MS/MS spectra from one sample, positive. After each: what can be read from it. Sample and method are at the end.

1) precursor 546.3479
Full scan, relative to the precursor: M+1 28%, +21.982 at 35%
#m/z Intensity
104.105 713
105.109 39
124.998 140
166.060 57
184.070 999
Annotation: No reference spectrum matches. Tentative formulas, best first: C30H48N3O6+ 0.12. Low-mass fragments fit 104.105 C5H14NO+. Often a marker: 104.105 (choline); isomers are possible. Observed at 544 s. Energy setting: 41.

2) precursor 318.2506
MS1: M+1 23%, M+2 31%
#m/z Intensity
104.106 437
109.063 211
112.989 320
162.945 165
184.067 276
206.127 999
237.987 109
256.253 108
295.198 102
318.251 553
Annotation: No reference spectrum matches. No confident formula. Low-mass fragments fit 104.106 C5H14NO+. Often a marker: 104.106 (choline); isomers are possible. Observed at 542 s. Energy setting: 23.

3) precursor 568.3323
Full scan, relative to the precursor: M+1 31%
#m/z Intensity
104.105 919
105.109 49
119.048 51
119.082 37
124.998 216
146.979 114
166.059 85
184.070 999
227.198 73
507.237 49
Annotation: C30H51NO7P+; most likely C30H50NO7P as [M+H]+. No structure assigned. Likely class: Glycerophospholipids. Observed at 520 s. Energy setting: 43.
Peak formulas, by exact mass: m/z 104.105 C5H14NO+; m/z 119.048 C8H7O+; m/z 124.998 C2H6O4P+; m/z 184.070 C9H12O4+•; m/z 227.198 C14H27O2+

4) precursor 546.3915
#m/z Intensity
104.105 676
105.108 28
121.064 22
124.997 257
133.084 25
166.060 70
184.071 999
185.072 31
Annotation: Ion formula probably C29H57NO6P+. This scan alone may not settle the call. Much of the strong signal is not assigned to this ion. The spectrum may be mixed. Observed at 531 s. Energy setting: 41.

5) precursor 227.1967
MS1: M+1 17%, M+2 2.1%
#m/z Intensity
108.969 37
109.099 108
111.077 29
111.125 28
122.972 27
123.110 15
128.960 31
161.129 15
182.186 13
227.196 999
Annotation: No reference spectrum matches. No confident formula. Observed at 583 s. Energy setting: 16.

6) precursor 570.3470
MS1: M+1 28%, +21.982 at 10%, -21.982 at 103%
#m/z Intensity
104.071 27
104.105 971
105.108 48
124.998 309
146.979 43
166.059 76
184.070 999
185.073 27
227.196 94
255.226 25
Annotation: Ion formula probably C30H53NO7P+. Observed at 555 s. Energy setting: 43.
Peak formulas, by exact mass: m/z 104.105 C5H14NO+; m/z 124.998 C2H6O4P+

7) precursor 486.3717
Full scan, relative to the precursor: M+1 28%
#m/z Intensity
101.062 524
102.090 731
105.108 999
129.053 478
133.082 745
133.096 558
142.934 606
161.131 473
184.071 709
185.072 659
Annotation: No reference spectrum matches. No confident formula. Low-mass fragments fit 161.131 C12H17+, 133.096 C5H13N2O2+. Observed at 511 s. Energy setting: 36.

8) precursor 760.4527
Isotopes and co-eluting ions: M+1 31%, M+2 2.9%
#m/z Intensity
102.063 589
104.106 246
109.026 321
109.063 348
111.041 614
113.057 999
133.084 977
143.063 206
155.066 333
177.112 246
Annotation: Likely multiply charged ion. This ion alone may not settle the call. Observed at 553 s. Energy setting: 58.

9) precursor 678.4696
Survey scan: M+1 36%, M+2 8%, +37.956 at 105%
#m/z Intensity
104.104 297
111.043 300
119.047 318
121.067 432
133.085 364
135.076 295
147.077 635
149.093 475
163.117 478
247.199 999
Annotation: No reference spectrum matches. No confident formula. Low-mass fragments fit 111.043 C6H7O2+. Observed at 549 s. Energy setting: 52.

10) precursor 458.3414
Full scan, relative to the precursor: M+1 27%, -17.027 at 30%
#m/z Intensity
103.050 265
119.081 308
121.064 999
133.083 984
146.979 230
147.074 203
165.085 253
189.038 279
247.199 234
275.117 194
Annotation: Ion formula probably C25H48NO6+. This scan alone may not settle the call. Much of the strong signal is not assigned to this ion. Observed at 516 s. Energy setting: 34.2.

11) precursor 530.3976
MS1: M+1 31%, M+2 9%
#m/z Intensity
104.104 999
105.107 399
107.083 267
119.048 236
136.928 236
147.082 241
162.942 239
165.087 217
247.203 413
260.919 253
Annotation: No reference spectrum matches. No confident formula. Observed at 526 s. Energy setting: 40.

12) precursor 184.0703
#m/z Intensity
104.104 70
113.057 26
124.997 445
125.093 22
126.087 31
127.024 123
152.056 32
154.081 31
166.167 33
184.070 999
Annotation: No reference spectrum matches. Tentative formulas, best first: C7H10N3O3+ 0.17. Neutral losses: C3H9N to 124.997, HPO3 to 104.104. Observed at 517 s. Energy setting: 12.

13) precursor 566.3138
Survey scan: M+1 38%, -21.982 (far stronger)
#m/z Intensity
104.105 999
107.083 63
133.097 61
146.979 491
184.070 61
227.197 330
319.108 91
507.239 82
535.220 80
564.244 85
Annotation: Ion formula probably C28H50NNaO7P+. This scan alone may not settle the call. Observed at 517 s. Energy setting: 43.
Peak formulas, by exact mass: m/z 104.105 C5H14NO+

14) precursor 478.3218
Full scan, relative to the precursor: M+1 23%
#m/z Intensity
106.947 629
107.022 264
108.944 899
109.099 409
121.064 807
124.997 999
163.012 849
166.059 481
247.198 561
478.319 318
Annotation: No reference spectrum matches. No confident formula. Low-mass fragments fit 121.064 C8H9O+, 109.099 C8H13+. Observed at 553 s. Energy setting: 35.8.

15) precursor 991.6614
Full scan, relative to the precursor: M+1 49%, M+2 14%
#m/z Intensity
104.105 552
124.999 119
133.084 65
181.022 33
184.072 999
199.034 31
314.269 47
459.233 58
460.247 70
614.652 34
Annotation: Ion formula probably C48H101N2O14P2+. Observed at 520 s. Energy setting: 77.
Peak formulas, by exact mass: m/z 124.999 C2H6O4P+; m/z 184.072 C5H15NO4P+

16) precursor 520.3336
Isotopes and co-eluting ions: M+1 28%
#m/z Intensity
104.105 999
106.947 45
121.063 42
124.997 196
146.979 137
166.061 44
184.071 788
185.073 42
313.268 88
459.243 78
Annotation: Ion formula probably C26H51NO7P+. This ion alone may not settle the call. Observed at 559 s. Energy setting: 39.

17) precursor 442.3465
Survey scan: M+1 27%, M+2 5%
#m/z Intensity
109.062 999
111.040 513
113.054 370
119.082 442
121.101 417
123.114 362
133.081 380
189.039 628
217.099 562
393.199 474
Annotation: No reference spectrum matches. No confident formula. Low-mass fragments fit 121.101 C9H13+. Observed at 514 s. Energy setting: 33.

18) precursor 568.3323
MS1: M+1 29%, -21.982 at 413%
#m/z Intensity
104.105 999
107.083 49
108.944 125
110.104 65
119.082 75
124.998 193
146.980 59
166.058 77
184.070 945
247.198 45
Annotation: Ion formula probably C30H51NO7P+. This scan alone may not settle the call. Observed at 553 s. Energy setting: 43.

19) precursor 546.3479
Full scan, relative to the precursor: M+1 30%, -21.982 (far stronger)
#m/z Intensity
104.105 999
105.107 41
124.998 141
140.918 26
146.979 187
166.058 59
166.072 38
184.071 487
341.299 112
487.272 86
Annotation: Ion formula probably C26H54NNaO7P+. Much of the strong signal is not assigned to this ion. Observed at 583 s. Energy setting: 41.

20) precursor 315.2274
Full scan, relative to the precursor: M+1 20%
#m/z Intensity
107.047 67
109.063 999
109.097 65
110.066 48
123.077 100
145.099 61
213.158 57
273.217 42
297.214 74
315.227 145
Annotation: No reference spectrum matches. Tentative formulas, best first: C19H32NaO2+ 0.42; C16H31N2O4+ 0.17. Observed at 559 s. Energy setting: 23.

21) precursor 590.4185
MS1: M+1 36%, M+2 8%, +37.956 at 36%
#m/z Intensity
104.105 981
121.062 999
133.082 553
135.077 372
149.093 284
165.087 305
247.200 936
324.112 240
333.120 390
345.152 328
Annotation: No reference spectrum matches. No confident formula. Observed at 531 s. Energy setting: 45.

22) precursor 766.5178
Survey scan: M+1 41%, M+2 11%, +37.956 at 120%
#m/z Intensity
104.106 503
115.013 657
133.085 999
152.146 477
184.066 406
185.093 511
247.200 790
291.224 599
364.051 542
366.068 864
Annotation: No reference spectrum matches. No confident formula. Low-mass fragments fit 133.085 C6H13O3+, 104.106 C5H14NO+. Often a marker: 133.085 (polyethylene glycol unit), 104.106 (choline); isomers are possible. Observed at 572 s. Energy setting: 59.

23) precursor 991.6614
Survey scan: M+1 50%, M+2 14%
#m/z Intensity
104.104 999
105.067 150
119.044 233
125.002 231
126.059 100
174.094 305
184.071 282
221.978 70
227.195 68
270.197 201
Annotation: Ion formula probably C48H101N2O14P2+. This ion alone may not settle the call. Much of the strong signal is not assigned to this ion. Observed at 571 s. Energy setting: 77.

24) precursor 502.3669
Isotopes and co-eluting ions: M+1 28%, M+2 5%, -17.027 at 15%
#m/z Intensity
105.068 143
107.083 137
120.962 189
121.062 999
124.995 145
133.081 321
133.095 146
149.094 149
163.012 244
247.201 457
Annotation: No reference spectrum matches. No confident formula. Low-mass fragments fit 133.095 C5H13N2O2+. Observed at 517 s. Energy setting: 38.

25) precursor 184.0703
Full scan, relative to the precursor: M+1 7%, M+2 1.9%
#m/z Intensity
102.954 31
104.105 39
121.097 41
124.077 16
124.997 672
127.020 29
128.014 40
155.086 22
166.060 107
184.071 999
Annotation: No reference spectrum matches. Tentative formulas, best first: C7H10N3O3+ 0.88. If right, neutral C7H9N3O3, [M+H]+. If C7H10N3O3+: assigned ions: 166.060 C7H8N3O2+, 124.997 C4HN2O3+. Neutral losses: H2O to 166.060, C3H9N to 124.997. Observed at 565 s. Energy setting: 12.

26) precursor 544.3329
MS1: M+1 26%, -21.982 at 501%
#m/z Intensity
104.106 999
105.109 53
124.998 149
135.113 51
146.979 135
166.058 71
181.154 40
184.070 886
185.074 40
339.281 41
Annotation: Likely the lipid LPC 18:1 (C26H52NO7P, [M+Na]+). This ion alone may not settle the call. Observed at 568 s. Energy setting: 41.
Peak formulas, by exact mass: m/z 104.106 C5H14NO+

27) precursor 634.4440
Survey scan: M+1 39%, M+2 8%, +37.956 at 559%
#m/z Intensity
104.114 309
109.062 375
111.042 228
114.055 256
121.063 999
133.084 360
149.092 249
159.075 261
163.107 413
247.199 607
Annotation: Composition C33H64NO10+; not identified further. This scan alone may not settle the call. Much of the strong signal is not assigned to this ion. Observed at 536 s. Energy setting: 48.

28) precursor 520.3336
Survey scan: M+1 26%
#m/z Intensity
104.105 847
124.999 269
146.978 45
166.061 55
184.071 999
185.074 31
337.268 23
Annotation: C26H51NO7P+; most likely C26H50NO7P as [M+H]+. No structure assigned. Likely class: Glycerophospholipids. Observed at 525 s. Energy setting: 39.
Peak formulas, by exact mass: m/z 104.105 C5H14NO+; m/z 124.999 C2H6O4P+; m/z 166.061 C5H13NO3P+; m/z 184.071 C5H15NO4P+

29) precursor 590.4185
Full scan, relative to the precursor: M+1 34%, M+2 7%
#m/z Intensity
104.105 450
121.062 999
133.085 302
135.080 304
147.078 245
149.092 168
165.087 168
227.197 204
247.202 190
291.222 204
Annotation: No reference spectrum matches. No confident formula. Low-mass fragments fit 135.080 C9H11O+. Observed at 553 s. Energy setting: 45.

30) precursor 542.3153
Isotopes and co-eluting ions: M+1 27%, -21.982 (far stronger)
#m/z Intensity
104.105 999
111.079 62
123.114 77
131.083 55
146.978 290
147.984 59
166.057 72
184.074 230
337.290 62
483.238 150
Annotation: Likely the lipid LPC 18:2 (C26H50NO7P, [M+Na]+). Observed at 540 s. Energy setting: 41.
Peak formulas, by exact mass: m/z 104.105 C5H14NO+; m/z 111.079 C7H11O+; m/z 184.074 C12H10NO+

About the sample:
Organism: Homo sapiens
Mass spectrometer: Agilent 6550 QTOF
Material: follicular fluid
Clinical group: unexplained infertility
Method: RPLC positive mode
Run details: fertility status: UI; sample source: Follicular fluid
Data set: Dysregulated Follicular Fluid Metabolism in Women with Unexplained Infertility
